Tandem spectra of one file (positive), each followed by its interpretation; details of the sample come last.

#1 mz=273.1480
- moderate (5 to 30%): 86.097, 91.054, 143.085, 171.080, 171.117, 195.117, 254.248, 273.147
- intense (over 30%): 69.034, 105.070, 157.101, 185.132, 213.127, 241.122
Ion formula C17H21O3+; adduct and structure open. Confidence 0.99. Retention time: 156 s.
Fragment ions: 273.147 C17H21O3+ (precursor) | 213.127 C15H17O+ (loss of C2H4O2) | 195.117 C15H15+ (loss of C2H6O3) | 185.132 C14H17+ (loss of C3H4O3) | 171.117 C13H15+ | 171.080 C12H11O+ | 157.101 C12H13+ | 143.085 C11H11+ | 105.070 C8H9+ | 91.054 C7H7+ | 69.034 C4H5O+

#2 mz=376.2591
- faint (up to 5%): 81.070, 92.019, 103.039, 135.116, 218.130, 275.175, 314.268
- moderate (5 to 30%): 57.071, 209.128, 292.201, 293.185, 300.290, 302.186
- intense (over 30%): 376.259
Ion formula probably C21H34N3O3+. Retention time: 151 s.

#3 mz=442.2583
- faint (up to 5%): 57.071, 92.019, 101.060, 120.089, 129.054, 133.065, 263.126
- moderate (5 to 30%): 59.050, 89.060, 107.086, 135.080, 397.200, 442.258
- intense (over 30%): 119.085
Ion formula probably C26H36NO5+. This ion alone may not settle the call. Confidence 0.77. Retention time: 150 s.
Fragment ions: 442.258 C26H36NO5+ (precursor) | 135.080 C9H11O+ | 133.065 C9H9O+ | 129.054 C6H9O3+ | 119.085 C9H11+ | 107.086 C8H11+ | 59.050 C3H7O+

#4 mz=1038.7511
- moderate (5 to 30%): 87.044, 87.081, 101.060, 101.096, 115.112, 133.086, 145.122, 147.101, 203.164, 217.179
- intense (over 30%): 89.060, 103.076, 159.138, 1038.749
Ion formula probably C51H108NO19+. Confidence 0.52. Retention time: 159 s.
Fragment ions: 1038.749 C51H108NO19+ (precursor) | 217.179 C12H25O3+ | 203.164 C11H23O3+ | 159.138 C9H19O2+ | 147.101 C7H15O3+ | 145.122 C8H17O2+ | 133.086 C6H13O3+ | 115.112 C7H15O+ | 103.076 C5H11O2+ | 101.096 C6H13O+ | 101.060 C5H9O2+ | 89.060 C4H9O2+ | 87.081 C5H11O+ | 87.044 C4H7O2+

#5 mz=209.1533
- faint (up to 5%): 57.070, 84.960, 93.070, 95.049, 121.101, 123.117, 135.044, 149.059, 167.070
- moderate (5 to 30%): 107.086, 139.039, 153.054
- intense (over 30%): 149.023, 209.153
Ion formula C13H21O2+; adduct and structure open. This ion alone may not settle the call. Retention time: 151 s.

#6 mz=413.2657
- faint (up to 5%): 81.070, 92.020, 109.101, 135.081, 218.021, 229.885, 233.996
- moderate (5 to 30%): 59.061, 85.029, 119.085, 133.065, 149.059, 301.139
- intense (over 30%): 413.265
Ion formula probably C24H38NaO4+. A better scan would help confirm this. Confidence 0.83. Retention time: 155 s.
Fragment ions: 413.265 C24H38NaO4+ (precursor) | 149.059 C9H9O2+ | 135.081 C9H11O+ | 133.065 C9H9O+ | 119.085 C9H11+ | 109.101 C8H13+ | 85.029 C4H5O2+ | 81.070 C6H9+

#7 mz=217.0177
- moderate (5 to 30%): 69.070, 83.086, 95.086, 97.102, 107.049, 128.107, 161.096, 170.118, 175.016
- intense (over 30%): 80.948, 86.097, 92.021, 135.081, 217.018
Small ions: 107.049 C7H7O+. No formula scored well. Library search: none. Retention time: 152 s.

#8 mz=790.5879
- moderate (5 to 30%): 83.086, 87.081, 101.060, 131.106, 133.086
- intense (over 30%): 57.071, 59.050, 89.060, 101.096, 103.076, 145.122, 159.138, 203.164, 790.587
Ion C39H84NO14+, likely [M+NH4]+ of C39H80O14; structure open. Likely class: Organooxygen compounds. Confidence 0.77. Retention time: 157 s.
Fragment ions: 790.587 C39H84NO14+ (precursor) | 203.164 C11H23O3+ | 159.138 C9H19O2+ | 145.122 C8H17O2+ | 133.086 C6H13O3+ | 131.106 C7H15O2+ | 103.076 C5H11O2+ | 101.096 C6H13O+ | 101.060 C5H9O2+ | 89.060 C4H9O2+ | 87.081 C5H11O+ | 83.086 C6H11+ | 59.050 C3H7O+ | 57.071 C4H9+

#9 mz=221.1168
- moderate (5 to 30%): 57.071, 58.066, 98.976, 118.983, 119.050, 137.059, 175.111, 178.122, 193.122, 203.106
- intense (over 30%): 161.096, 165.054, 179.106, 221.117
Ion C13H17O3+, likely [M+H]+ of C13H16O3; structure open. Confidence 0.79. Retention time: 156 s.
Fragment ions: 221.117 C13H17O3+ (precursor) | 203.106 C13H15O2+ (loss of H2O) | 193.122 C12H17O2+ (loss of CO) | 179.106 C11H15O2+ (loss of C2H2O) | 175.111 C12H15O+ (loss of CH2O2) | 165.054 C9H9O3+ (loss of C4H8) | 161.096 C11H13O+ (loss of C2H4O2) | 137.059 C8H9O2+ (loss of C5H8O) | 119.050 C8H7O+ | 57.071 C4H9+
Ranked candidates for C13H16O3 [M+H]+: 1-(5-Acetyl-2-hydroxyphenyl)-3-methylbutan-1-one, CC(=O)c1ccc(O)c(C(=O)CC(C)C)c1 (11%) | 7-tert-butyl-1-oxaspiro[4.5]deca-6,9-diene-2,8-dione, CC(C)(C)C1=CC2(C=CC1=O)CCC(=O)O2 (3%) | other (86%)

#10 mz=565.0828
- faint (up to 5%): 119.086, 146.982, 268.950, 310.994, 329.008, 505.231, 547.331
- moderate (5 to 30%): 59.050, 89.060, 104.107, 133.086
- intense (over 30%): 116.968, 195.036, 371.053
Small ions: 133.086 C6H13O3+, 104.107 C5H14NO+, 89.060 C4H9O2+. No formula scored well. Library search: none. Retention time: 159 s.

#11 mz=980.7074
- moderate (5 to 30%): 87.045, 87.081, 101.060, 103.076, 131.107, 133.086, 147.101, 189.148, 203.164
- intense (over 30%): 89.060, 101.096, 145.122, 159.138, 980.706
Small ions: 133.086 C6H13O3+, 131.107 C7H15O2+, 103.076 C5H11O2+, 101.096 C6H13O+, 101.060 C5H9O2+, 89.060 C4H9O2+, 87.081 C5H11O+, 87.045 C4H7O2+. No formula scored well. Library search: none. Retention time: 150 s.

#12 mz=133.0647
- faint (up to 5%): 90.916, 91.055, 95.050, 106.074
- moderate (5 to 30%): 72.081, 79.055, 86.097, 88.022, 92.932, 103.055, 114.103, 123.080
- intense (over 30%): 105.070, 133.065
Mass differences fit CO to 105.070. Small ions: 105.070 C8H9+, 103.055 C8H7+, 91.055 C7H7+, 86.097 C5H12N+, 79.055 C6H7+, 72.081 C4H10N+. No formula scored well. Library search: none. Retention time: 154 s.

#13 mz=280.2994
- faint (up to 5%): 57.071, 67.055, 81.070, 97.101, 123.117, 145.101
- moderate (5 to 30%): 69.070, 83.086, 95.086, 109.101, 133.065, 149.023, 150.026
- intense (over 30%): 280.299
Small ions: 123.117 C9H15+, 109.101 C8H13+, 97.101 C7H13+, 95.086 C7H11+, 83.086 C6H11+, 81.070 C6H9+, 69.070 C5H9+, 67.055 C5H7+, 57.071 C4H9+. No formula scored well. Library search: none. Retention time: 153 s.

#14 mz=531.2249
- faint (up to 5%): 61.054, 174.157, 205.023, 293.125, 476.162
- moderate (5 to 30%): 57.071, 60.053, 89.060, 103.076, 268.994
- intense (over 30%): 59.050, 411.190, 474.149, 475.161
Small ions: 103.076 C5H11O2+, 89.060 C4H9O2+. No formula scored well. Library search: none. Retention time: 152 s.

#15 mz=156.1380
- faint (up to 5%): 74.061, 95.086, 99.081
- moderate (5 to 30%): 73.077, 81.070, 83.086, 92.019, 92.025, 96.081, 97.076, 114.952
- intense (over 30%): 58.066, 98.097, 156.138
[M+H]+ of C9H17NO; best candidate, uncertain: Triacetonamine, CC1(C)CC(=O)CC(C)(C)N1. Confidence 0.64. Retention time: 159 s.
Fragment ions: 156.138 C9H18NO+ (precursor) | 99.081 C6H11O+ (loss of C3H7N) | 98.097 C6H12N+ (loss of C3H6O) | 96.081 C6H10N+ (loss of C3H8O) | 95.086 C7H11+ (loss of C2H7NO) | 83.086 C6H11+ (loss of C3H7NO) | 81.070 C6H9+ (loss of C3H9NO) | 74.061 C3H8NO+ (loss of C6H10) | 58.066 C3H8N+ (loss of C6H10O)
Ranked candidates for C9H17NO [M+H]+: Triacetonamine, CC1(C)CC(=O)CC(C)(C)N1 (64%) | other (36%)

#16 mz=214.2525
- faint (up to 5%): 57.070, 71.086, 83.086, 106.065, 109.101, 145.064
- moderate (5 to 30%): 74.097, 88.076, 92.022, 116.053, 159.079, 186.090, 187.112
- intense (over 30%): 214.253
Ion formula C14H32N+; adduct and structure open. Retention time: 151 s.

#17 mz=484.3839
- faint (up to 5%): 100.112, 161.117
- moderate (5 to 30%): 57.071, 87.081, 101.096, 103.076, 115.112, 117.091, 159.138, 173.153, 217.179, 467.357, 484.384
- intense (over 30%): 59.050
Ion formula probably C24H54NO8+. Confidence 0.52. Retention time: 156 s.
Fragment ions: 484.384 C24H54NO8+ (precursor) | 467.357 C24H51O8+ (loss of NH3) | 217.179 C12H25O3+ | 173.153 C10H21O2+ | 159.138 C9H19O2+ | 117.091 C6H13O2+ | 115.112 C7H15O+ | 103.076 C5H11O2+ | 101.096 C6H13O+ | 87.081 C5H11O+ | 59.050 C3H7O+ | 57.071 C4H9+

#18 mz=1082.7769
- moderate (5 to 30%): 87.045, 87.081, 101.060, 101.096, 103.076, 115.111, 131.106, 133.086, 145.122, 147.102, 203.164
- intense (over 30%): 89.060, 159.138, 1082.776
Small ions: 147.102 C7H15O3+, 133.086 C6H13O3+, 103.076 C5H11O2+, 101.096 C6H13O+, 101.060 C5H9O2+, 89.060 C4H9O2+, 87.081 C5H11O+, 87.045 C4H7O2+. No formula scored well. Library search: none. Retention time: 154 s.

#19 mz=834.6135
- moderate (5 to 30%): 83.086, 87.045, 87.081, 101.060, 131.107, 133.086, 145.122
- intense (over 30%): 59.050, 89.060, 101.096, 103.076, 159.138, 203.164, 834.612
Ion C41H88NO15+, likely [M+NH4]+ of C41H84O15; structure open. Confidence 0.78. Retention time: 152 s.
Fragment ions: 834.612 C41H88NO15+ (precursor) | 203.164 C11H23O3+ | 159.138 C9H19O2+ | 145.122 C8H17O2+ | 133.086 C6H13O3+ | 131.107 C7H15O2+ | 103.076 C5H11O2+ | 101.096 C6H13O+ | 101.060 C5H9O2+ | 89.060 C4H9O2+ | 87.081 C5H11O+ | 87.045 C4H7O2+ | 83.086 C6H11+ | 59.050 C3H7O+

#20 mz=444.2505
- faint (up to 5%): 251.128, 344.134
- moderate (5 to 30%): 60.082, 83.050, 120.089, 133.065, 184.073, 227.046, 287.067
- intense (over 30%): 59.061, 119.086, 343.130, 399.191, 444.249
Small ions: 133.065 C9H9O+, 119.086 C9H11+, 83.050 C5H7O+. No formula scored well. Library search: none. Retention time: 154 s.

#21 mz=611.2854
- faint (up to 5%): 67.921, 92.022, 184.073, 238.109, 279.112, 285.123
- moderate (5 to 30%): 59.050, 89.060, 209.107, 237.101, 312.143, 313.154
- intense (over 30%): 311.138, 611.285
Ion formula C35H39N4O6+; adduct and structure open. Retention time: 153 s.

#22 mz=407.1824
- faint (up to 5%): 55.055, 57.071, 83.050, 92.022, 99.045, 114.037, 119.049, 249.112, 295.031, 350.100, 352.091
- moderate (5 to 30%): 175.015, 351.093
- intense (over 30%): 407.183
Small ions: 99.045 C5H7O2+, 83.050 C5H7O+. No formula scored well. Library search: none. Retention time: 154 s.

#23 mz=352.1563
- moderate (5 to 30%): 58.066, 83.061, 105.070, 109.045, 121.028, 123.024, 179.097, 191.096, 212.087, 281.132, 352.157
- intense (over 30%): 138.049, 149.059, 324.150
Small ions: 105.070 C8H9+, 83.061 C4H7N2+. No formula scored well. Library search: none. Retention time: 159 s.

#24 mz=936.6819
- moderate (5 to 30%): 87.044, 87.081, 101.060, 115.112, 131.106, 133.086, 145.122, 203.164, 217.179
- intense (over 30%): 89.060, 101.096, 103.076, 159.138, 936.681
Small ions: 131.106 C7H15O2+, 115.112 C7H15O+, 103.076 C5H11O2+, 101.096 C6H13O+, 101.060 C5H9O2+, 89.060 C4H9O2+, 87.081 C5H11O+, 87.044 C4H7O2+. No formula scored well. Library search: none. Retention time: 157 s.

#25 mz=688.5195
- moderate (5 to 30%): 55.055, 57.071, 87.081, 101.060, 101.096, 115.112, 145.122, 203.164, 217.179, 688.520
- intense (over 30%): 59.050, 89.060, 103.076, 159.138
Ion C34H74NO12+, likely [M+NH4]+ of C34H70O12; structure open. Likely class: Organooxygen compounds. Confidence 0.88. Retention time: 157 s.
Fragment ions: 688.520 C34H74NO12+ (precursor) | 217.179 C12H25O3+ | 203.164 C11H23O3+ | 159.138 C9H19O2+ | 145.122 C8H17O2+ | 115.112 C7H15O+ | 103.076 C5H11O2+ | 101.096 C6H13O+ | 101.060 C5H9O2+ | 89.060 C4H9O2+ | 87.081 C5H11O+ | 59.050 C3H7O+ | 57.071 C4H9+ | 55.055 C4H7+

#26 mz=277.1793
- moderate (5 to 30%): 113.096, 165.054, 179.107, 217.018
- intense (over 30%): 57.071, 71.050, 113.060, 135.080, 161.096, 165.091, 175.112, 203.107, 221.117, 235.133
Ion C17H25O3+, likely [M+H]+ of C17H24O3; structure open. Confidence 0.77. Retention time: 158 s.
Fragment ions: 235.133 C14H19O3+ (loss of C3H6) | 221.117 C13H17O3+ (loss of C4H8) | 203.107 C13H15O2+ (loss of C4H10O) | 179.107 C11H15O2+ (loss of C6H10O) | 175.112 C12H15O+ | 165.091 C10H13O2+ | 165.054 C9H9O3+ | 161.096 C11H13O+ | 135.080 C9H11O+ | 113.096 C7H13O+ | 113.060 C6H9O2+ | 71.050 C4H7O+ | 57.071 C4H9+

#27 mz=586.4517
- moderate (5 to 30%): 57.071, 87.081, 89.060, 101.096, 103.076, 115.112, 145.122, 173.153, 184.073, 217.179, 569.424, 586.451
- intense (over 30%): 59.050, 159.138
Ion C29H64NO10+, likely [M+NH4]+ of C29H60O10; structure open. Likely class: Organooxygen compounds. Confidence 0.88. Retention time: 157 s.
Fragment ions: 586.451 C29H64NO10+ (precursor) | 217.179 C12H25O3+ | 159.138 C9H19O2+ | 145.122 C8H17O2+ | 115.112 C7H15O+ | 103.076 C5H11O2+ | 101.096 C6H13O+ | 89.060 C4H9O2+ | 87.081 C5H11O+ | 59.050 C3H7O+ | 57.071 C4H9+

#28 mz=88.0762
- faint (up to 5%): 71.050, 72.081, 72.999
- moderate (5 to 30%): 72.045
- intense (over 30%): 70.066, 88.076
Ion C4H10NO+, likely [M+H]+ of C4H9NO; structure open. Confidence 0.83. Retention time: 155 s.
Fragment ions: 88.076 C4H10NO+ (precursor) | 72.045 C3H6NO+ (loss of CH4) | 70.066 C4H8N+ (loss of H2O)

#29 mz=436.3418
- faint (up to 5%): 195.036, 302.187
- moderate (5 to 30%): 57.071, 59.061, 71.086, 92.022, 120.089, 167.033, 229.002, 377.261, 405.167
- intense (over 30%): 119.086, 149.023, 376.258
Ion C26H46NO4+, likely [M+NH4]+ of C26H42O4; structure open. Likely class: Benzene and substituted derivatives. Confidence 0.82. Retention time: 155 s.
Fragment ions: 167.033 C8H7O4+ | 149.023 C8H5O3+ | 119.086 C9H11+ | 71.086 C5H11+ | 57.071 C4H9+

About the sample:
Sample origin: Homo sapiens
MS platform: Q-Exactive MS
Study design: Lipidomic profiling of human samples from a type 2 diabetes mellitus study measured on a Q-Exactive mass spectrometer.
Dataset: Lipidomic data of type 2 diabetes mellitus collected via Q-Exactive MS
